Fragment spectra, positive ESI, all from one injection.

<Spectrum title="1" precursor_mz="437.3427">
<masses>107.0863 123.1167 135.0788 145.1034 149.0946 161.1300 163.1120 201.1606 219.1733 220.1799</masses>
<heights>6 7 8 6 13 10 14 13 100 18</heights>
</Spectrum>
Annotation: Possibly a dimer of the ion at 219.1733. Small ions: 163.1120 C11H15O+, 123.1167 C9H15+. Elutes at 518 s.

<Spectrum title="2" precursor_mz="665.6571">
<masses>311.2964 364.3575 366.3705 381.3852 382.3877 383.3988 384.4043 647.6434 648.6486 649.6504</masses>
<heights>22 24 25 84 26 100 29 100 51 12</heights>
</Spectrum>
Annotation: Ion C42H85N2O3+, likely [M+H]+ of C42H84N2O3; structure open. Elutes at 680 s.

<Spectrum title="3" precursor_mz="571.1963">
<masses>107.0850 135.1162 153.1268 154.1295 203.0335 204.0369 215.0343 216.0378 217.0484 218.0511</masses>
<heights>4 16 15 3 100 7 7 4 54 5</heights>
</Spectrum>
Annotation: Small ions: 153.1268 C10H17O+, 135.1162 C10H15+. Formula candidates: C21H35N2O16+ 0.13. Elutes at 492 s.

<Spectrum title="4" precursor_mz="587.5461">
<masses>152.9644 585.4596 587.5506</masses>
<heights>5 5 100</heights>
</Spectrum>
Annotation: Ion formula C36H72N2NaO2+; adduct and structure open. This ion alone may not settle the call. Elutes at 702 s.

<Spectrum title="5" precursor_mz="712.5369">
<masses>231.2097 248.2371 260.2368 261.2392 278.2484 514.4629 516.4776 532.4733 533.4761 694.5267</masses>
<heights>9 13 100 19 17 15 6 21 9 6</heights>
<ion>"C17H27+" "C17H30N+" "C18H30N+" "" "C18H32NO+" "C34H60NO2+" "C34H62NO2+" "C34H62NO3+" "" "C40H72NO8+ (loss of H2O)"</ion>
</Spectrum>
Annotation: A weak lead: HexCer 34:3;O3, C40H73NO9, [M+H]+. Elutes at 573 s.

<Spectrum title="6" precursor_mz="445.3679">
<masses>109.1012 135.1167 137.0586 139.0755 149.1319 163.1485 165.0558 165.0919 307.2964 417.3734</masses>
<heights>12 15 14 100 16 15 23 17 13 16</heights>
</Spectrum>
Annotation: Mass differences fit CO to 417.3734. Formula candidates: C29H49O3+ 0.56. If C29H49O3+: main product ions: 417.3734 C28H49O2+, 163.1485 C12H19+, 149.1319 C11H17+, 139.0755 C8H11O2+, 137.0586 C8H9O2+, 135.1167 C10H15+, 109.1012 C8H13+. Elutes at 641 s.

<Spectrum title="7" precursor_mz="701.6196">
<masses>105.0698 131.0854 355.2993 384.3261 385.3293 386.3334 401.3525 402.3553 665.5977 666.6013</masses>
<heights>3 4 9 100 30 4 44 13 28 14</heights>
<ion>"" "C10H11+" "C25H39O+" "C26H42NO+" "" "" "C26H45N2O+" "" "C44H77N2O2+ (loss of 2 H2O)" ""</ion>
</Spectrum>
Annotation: Best ion formula, uncertain: C44H81N2O4+. Likely class: Fatty Acyls. Elutes at 575 s.
Ranked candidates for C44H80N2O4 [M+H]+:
CCCCCCC(O)CCCCCCCCCCC(=O)NCc1cccc(CNC(=O)CCCCCCCCCCC(O)CCCCCC)c1 0.28
CCCCCCC(O)CCCCCCCCCCC(=O)NCc1ccc(CNC(=O)CCCCCCCCCCC(O)CCCCCC)cc1 0.17
CCCCCCCC(O)CCCCCCCCCC(=O)NCc1cccc(CNC(=O)CCCCCCCCCC(O)CCCCCCC)c1 0.03
none of these 0.52

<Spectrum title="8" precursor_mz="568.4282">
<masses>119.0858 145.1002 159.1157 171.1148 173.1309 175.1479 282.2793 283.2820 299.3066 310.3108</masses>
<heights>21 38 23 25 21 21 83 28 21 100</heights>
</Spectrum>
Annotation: Small ions: 145.1002 C11H13+, 119.0858 C9H11+. Elutes at 580 s.

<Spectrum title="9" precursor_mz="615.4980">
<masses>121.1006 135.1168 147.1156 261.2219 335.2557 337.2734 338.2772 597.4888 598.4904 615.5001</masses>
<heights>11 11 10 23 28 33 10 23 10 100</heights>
<ion>"C9H13+" "C10H15+" "C11H15+" "C18H29O+" "" "C21H37O3+" "" "C39H65O4+ (loss of H2O)" "" "C39H67O5+ precursor"</ion>
</Spectrum>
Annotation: Ion C39H67O5+, likely [M+H]+ of C39H66O5; structure open. Likely class: Glycerolipids. This scan alone may not settle the call. Elutes at 627 s.

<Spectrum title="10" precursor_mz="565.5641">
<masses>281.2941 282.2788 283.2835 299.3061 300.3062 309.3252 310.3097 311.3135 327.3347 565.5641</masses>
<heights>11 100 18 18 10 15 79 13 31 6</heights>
<ion>"C18H37N2+" "C18H36NO+" "" "C18H39N2O+" "" "C20H41N2+" "C20H40NO+" "" "" "C36H73N2O2+ precursor"</ion>
</Spectrum>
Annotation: [M+H]+ of C36H72N2O2; a weak lead is N-[2-(hexadecanoylamino)ethyl]octadecanamide, CCCCCCCCCCCCCCCCCC(=O)NCCNC(=O)CCCCCCCCCCCCCCC or something close to it. Likely class: Fatty Acyls. Elutes at 521 s.
Ranked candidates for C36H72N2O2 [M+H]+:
N-[2-(hexadecanoylamino)ethyl]octadecanamide, CCCCCCCCCCCCCCCCCC(=O)NCCNC(=O)CCCCCCCCCCCCCCC 0.43
none of these 0.57

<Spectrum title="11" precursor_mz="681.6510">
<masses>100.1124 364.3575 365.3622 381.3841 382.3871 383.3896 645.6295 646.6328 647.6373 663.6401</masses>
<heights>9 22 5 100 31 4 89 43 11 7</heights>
<ion>"C6H14N+" "C24H46NO+" "" "C24H49N2O+" "" "" "C42H81N2O2+ (loss of 2 H2O)" "" "" "C42H83N2O3+ (loss of H2O)"</ion>
</Spectrum>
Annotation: [M+H]+ of C42H84N2O4; a weak lead is CCCCCCC(O)CCCCCCCCCCC(=O)NCCCCCCNC(=O)CCCCCCCCCCC(O)CCCCCC or something close to it. Likely class: Fatty Acyls. Elutes at 578 s.
Ranked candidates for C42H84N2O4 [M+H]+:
CCCCCCC(O)CCCCCCCCCCC(=O)NCCCCCCNC(=O)CCCCCCCCCCC(O)CCCCCC 0.51
CCCCCCCCC(O)CCCCCCCCC(=O)NCCCCCCNC(=O)CCCCCCCCC(O)CCCCCCCC 0.04
none of these 0.45

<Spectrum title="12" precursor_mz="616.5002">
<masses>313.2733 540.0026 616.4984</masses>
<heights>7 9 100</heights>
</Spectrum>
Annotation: Best ion formula, uncertain: C39H67O5+. What was isolated is the M+1 isotope of that ion. Elutes at 727 s.

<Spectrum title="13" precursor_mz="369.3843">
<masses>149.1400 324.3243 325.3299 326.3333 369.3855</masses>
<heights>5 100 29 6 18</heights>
<ion>"" "C21H42NO+ (loss of C2H7N)" "" "" "C23H49N2O+ precursor"</ion>
</Spectrum>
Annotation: [M+H]+ of C23H48N2O; a weak lead is Stearamidopropyl dimethylamine, CCCCCCCCCCCCCCCCCC(=O)NCCCN(C)C or something close to it. Likely class: Fatty Acyls. Elutes at 645 s.
Ranked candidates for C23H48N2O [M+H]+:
Stearamidopropyl dimethylamine, CCCCCCCCCCCCCCCCCC(=O)NCCCN(C)C 0.48
none of these 0.52

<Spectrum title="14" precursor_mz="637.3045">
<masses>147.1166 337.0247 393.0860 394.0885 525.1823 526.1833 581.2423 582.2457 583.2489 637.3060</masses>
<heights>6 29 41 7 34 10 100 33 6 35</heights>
<ion>"C11H15+" "C18H10O5P+" "C15H23O8P2+" "" "" "" "C29H43O8P2+ (loss of C4H8)" "" "" "C33H51O8P2+ precursor"</ion>
</Spectrum>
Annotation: Best ion formula, uncertain: C33H51O8P2+. Elutes at 527 s.
Ranked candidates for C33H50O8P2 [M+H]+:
CC(C)(C)c1ccc(OP2(=O)OCC3(CO2)COP(=O)(Oc2ccc(C(C)(C)C)cc2C(C)(C)C)OC3)c(C(C)(C)C)c1 0.47
none of these 0.53

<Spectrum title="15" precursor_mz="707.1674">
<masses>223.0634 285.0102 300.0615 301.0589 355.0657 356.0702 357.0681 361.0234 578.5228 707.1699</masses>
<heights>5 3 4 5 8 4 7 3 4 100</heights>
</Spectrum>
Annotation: Likely siloxane background ion. This scan alone may not settle the call. Elutes at 601 s.

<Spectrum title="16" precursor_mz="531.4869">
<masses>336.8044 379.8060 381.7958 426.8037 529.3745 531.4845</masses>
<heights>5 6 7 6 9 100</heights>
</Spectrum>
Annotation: Best ion formula, uncertain: C32H64N2NaO2+. This ion alone may not settle the call. Elutes at 672 s.

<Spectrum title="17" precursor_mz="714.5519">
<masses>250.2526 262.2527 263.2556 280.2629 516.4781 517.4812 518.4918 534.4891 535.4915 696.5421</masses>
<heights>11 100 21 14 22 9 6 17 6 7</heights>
<ion>"C17H32N+" "C18H32N+" "" "C18H34NO+" "C34H62NO2+" "" "C34H64NO2+" "C34H64NO3+" "" "C40H74NO8+ (loss of H2O)"</ion>
</Spectrum>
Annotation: A weak lead: HexCer 34:2;O3, C40H75NO9, [M+H]+. Elutes at 595 s.

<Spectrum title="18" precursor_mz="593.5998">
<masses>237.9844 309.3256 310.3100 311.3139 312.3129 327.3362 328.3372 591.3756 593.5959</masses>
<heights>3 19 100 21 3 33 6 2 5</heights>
<ion>"" "C20H41N2+" "C20H40NO+" "" "" "C20H43N2O+" "" "" "C38H77N2O2+ precursor"</ion>
</Spectrum>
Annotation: Likely CCCCCCCCCCCCCCCCCC(=O)NCCNC(=O)CCCCCCCCCCCCCCCCC or a close isomer (C38H76N2O2, [M+H]+). Likely class: Fatty Acyls. Elutes at 716 s.
Ranked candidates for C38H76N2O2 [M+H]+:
CCCCCCCCCCCCCCCCCC(=O)NCCNC(=O)CCCCCCCCCCCCCCCCC 0.75
none of these 0.25

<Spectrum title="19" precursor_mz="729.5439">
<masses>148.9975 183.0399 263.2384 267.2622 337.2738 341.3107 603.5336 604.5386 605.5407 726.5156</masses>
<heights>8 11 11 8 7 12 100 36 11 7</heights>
<ion>"" "" "" "" "C21H37O3+" "" "C39H71O4+" "" "" ""</ion>
</Spectrum>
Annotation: [M+H]+ of C41H77O8P; a weak lead is CCCCCC=CCC=CCCCCCCCC(=O)OC(COC(=O)CCCCCCCCCCCCCCCCC)COP(=O)(O)OCC or something close to it. Likely class: Glycerophospholipids. Elutes at 643 s.
Ranked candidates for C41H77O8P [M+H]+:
CCCCCC=CCC=CCCCCCCCC(=O)OC(COC(=O)CCCCCCCCCCCCCCCCC)COP(=O)(O)OCC 0.65
none of these 0.35

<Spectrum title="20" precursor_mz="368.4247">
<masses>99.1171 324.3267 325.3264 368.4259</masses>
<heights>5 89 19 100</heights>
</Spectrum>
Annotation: Best ion formula, uncertain: C25H54N+. Much of the strong signal is not assigned to this ion. Elutes at 705 s.

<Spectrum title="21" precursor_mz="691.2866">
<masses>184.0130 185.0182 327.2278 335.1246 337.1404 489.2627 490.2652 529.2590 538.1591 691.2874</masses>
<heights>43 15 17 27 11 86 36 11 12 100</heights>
<ion>"C9H5NaO3+•" "" "C20H32NaO2+" "C19H20NaO4+" "C19H22NaO4+" "C31H37O5+" "" "C33H37O6+" "" "C40H44NaO9+ precursor"</ion>
</Spectrum>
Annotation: [M+Na]+ of C40H44O9; a weak lead is CC(=CCOc1c2c(cc3occc13)OC1(C=C2)OC(CCC(C)=CCOc2ccc3ccc(=O)oc3c2)C(C)(C)O1)CCC1OC1(C)C or something close to it. This scan alone may not settle the call. Elutes at 507 s.
Ranked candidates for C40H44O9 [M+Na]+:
CC(=CCOc1c2c(cc3occc13)OC1(C=C2)OC(CCC(C)=CCOc2ccc3ccc(=O)oc3c2)C(C)(C)O1)CCC1OC1(C)C 0.24
CC(=CCOc1ccc2c(c1)OC1(C=C2)OC(CCC(C)=CCOc2c3ccoc3cc3oc(=O)ccc23)C(C)(C)O1)CCC1OC1(C)C 0.11
CC(=CCOc1coc2cc3c(cc12)C=CC1(O3)OC(CCC(C)=CCOc2ccc3ccc(=O)oc3c2)C(C)(C)O1)CCC1OC1(C)C 0.04
CC(=CCOc1cccc2c1C=CC1(O2)OC(CCC(C)=CCOc2c3ccoc3cc3oc(=O)ccc23)C(C)(C)O1)CCC1OC1(C)C 0.04
CC(=CCOC1=CC2(Oc3cc4occc4cc31)OC(CCC(C)=CCOc1ccc3ccc(=O)oc3c1)C(C)(C)O2)CCC1OC1(C)C 0.03
none of these 0.54

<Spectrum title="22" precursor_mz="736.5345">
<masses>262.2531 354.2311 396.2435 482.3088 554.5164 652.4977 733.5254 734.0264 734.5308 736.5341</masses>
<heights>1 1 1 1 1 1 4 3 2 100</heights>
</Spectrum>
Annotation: Best ion formula, uncertain: C40H75NNaO9+. This ion alone may not settle the call. Elutes at 595 s.

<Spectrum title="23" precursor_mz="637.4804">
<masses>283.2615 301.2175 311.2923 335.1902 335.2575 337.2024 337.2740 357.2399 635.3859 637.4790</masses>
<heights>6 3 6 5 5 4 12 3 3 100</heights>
<ion>"C18H35O2+" "" "" "" "C21H35O3+" "" "C21H37O3+" "C21H34NaO3+" "" "C39H66NaO5+ precursor"</ion>
</Spectrum>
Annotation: Ion C39H66NaO5+, likely [M+Na]+ of C39H66O5; structure open. This scan alone may not settle the call. Elutes at 674 s.

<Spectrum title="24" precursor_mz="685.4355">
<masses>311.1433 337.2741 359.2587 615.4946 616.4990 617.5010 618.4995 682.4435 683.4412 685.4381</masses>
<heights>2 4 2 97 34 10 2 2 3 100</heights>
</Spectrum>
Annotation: Best ion formula, uncertain: C42H63NaO4P+. This ion alone may not settle the call. Much of the strong signal is not assigned to this ion. Elutes at 724 s.

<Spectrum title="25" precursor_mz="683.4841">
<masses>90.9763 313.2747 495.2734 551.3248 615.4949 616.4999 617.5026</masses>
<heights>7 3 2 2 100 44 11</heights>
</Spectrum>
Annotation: Best ion formula, uncertain: C40H68NaO7+. This ion alone may not settle the call. Elutes at 726 s.

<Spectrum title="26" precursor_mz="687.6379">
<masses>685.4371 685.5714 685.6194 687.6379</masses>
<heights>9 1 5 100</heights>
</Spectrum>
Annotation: Ion formula C42H84N2NaO3+; adduct and structure open. This ion alone may not settle the call. Elutes at 680 s.

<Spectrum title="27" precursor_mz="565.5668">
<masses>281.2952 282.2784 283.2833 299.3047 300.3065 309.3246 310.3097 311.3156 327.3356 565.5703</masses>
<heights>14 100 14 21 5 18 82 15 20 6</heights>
<ion>"C18H37N2+" "C18H36NO+" "" "C18H39N2O+" "" "C20H41N2+" "C20H40NO+" "" "C20H43N2O+" "C36H73N2O2+ precursor"</ion>
</Spectrum>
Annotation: [M+H]+ of C36H72N2O2; a weak lead is N-[2-(hexadecanoylamino)ethyl]octadecanamide, CCCCCCCCCCCCCCCCCC(=O)NCCNC(=O)CCCCCCCCCCCCCCC or something close to it. Likely class: Fatty Acyls. Elutes at 604 s.
Ranked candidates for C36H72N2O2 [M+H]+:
N-[2-(hexadecanoylamino)ethyl]octadecanamide, CCCCCCCCCCCCCCCCCC(=O)NCCNC(=O)CCCCCCCCCCCCCCC 0.43
none of these 0.57

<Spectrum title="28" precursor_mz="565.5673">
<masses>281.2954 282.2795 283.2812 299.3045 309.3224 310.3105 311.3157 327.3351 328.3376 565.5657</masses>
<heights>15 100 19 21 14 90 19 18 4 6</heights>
<ion>"C18H37N2+" "C18H36NO+" "" "C18H39N2O+" "" "C20H40NO+" "" "C20H43N2O+" "" "C36H73N2O2+ precursor"</ion>
</Spectrum>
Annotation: [M+H]+ of C36H72N2O2; a weak lead is N-[2-(hexadecanoylamino)ethyl]octadecanamide, CCCCCCCCCCCCCCCCCC(=O)NCCNC(=O)CCCCCCCCCCCCCCC or something close to it. Likely class: Fatty Acyls. Elutes at 574 s.
Ranked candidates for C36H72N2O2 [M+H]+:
N-[2-(hexadecanoylamino)ethyl]octadecanamide, CCCCCCCCCCCCCCCCCC(=O)NCCNC(=O)CCCCCCCCCCCCCCC 0.43
none of these 0.57

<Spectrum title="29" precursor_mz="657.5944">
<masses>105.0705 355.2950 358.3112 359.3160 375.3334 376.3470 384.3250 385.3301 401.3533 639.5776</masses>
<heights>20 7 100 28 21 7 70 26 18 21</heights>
<ion>"C8H9+" "C20H39N2O3+" "C24H40NO+" "" "" "" "C26H42NO+" "" "C26H45N2O+" ""</ion>
</Spectrum>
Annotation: Best ion formula, uncertain: C42H77N2O3+. Elutes at 633 s.

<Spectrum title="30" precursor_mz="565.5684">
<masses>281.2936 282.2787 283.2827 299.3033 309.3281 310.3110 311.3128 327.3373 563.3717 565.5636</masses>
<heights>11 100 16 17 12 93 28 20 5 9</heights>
<ion>"C18H37N2+" "C18H36NO+" "" "" "" "C20H40NO+" "" "C20H43N2O+" "" "C36H73N2O2+ precursor"</ion>
</Spectrum>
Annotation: [M+H]+ of C36H72N2O2; a weak lead is N-[2-(hexadecanoylamino)ethyl]octadecanamide, CCCCCCCCCCCCCCCCCC(=O)NCCNC(=O)CCCCCCCCCCCCCCC or something close to it. Likely class: Fatty Acyls. Elutes at 638 s.
Ranked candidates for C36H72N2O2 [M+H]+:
N-[2-(hexadecanoylamino)ethyl]octadecanamide, CCCCCCCCCCCCCCCCCC(=O)NCCNC(=O)CCCCCCCCCCCCCCC 0.43
none of these 0.57

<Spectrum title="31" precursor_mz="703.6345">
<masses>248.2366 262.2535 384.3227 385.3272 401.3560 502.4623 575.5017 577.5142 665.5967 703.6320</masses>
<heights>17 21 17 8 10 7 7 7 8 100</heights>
<ion>"C17H30N+" "C18H32N+" "" "" "" "C33H60NO2+" "C37H67O4+" "" "" "C44H83N2O4+ precursor"</ion>
</Spectrum>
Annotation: [M+H]+ of C44H82N2O4; a weak lead is CCCCCCCCC=CCCCCCCCC(=O)OCC(CN1CCN(C)CC1)OC(=O)CCCCCCCC=CCCCCCCCC or something close to it. This scan alone may not settle the call. Elutes at 579 s.
Ranked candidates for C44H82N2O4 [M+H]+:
CCCCCCCCC=CCCCCCCCC(=O)OCC(CN1CCN(C)CC1)OC(=O)CCCCCCCC=CCCCCCCCC 0.66
none of these 0.34

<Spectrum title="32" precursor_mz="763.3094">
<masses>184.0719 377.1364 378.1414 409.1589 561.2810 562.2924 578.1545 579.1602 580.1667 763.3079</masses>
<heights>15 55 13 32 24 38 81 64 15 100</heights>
<ion>"C9H12O4+•" "" "" "C31H21O+" "C32H42NaO7+" "C34H42O7+•" "C32H27NaO9+•" "C32H28NaO9+" "" "C43H48NaO11+ precursor"</ion>
</Spectrum>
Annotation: Ion C43H48NaO11+, likely [M+Na]+ of C43H48O11; structure open. Elutes at 516 s.
Ranked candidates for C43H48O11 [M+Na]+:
COC(C)(C)C(O)CCC(C)=CCOc1c2c(cc3occc13)OC1(C=C2)OC(CCC(C)=CCOc2c3ccoc3cc3oc(=O)ccc23)C(C)(C)O1 (in silico) 0.08
CC(=CCOc1c2c(cc3occc13)OC1(C=C2)OC(CCC(C)=CCOc2c3ccoc3cc3oc(=O)ccc23)C(C)(C)O1)CCCC(O)C(C)(C)O (in silico) 0.05
none of these 0.87

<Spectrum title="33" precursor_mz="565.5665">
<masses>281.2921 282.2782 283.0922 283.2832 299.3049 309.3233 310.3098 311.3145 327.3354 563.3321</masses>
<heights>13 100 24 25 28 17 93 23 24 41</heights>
<ion>"" "C18H36NO+" "" "" "C18H39N2O+" "" "C20H40NO+" "" "C20H43N2O+" ""</ion>
</Spectrum>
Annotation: Best ion formula, uncertain: C36H73N2O2+. The call may need more than this one scan. Elutes at 550 s.
Ranked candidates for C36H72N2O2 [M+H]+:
N-[2-(hexadecanoylamino)ethyl]octadecanamide, CCCCCCCCCCCCCCCCCC(=O)NCCNC(=O)CCCCCCCCCCCCCCC 0.11
CCCCCCCCCCCCCCCC(=O)NCCN(CC)C(=O)CCCCCCCCCCCCCCC (in silico) 0.05
none of these 0.84

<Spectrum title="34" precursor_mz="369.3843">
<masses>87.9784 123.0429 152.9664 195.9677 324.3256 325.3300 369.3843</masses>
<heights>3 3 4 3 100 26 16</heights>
<ion>"" "" "" "" "C21H42NO+ (loss of C2H7N)" "" "C23H49N2O+ precursor"</ion>
</Spectrum>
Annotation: Likely Stearamidopropyl dimethylamine, CCCCCCCCCCCCCCCCCC(=O)NCCCN(C)C or a close isomer (C23H48N2O, [M+H]+). Likely class: Fatty Acyls. This scan alone may not settle the call. Elutes at 709 s.
Ranked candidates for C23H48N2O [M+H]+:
Stearamidopropyl dimethylamine, CCCCCCCCCCCCCCCCCC(=O)NCCCN(C)C 0.76
none of these 0.24

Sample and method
Source given for the study: food metagenome
MS platform: maXis
Sample: extract: ethanol-water (19:1); material: Pomelo_peel; setting: solid material, frozen; food category: food_source_plant; method: C18 reverse phase UHPLC, ESI positive, Bruker maXis impact HD
Data set: GFOP - Food - Beverage - Data set 1
Keywords: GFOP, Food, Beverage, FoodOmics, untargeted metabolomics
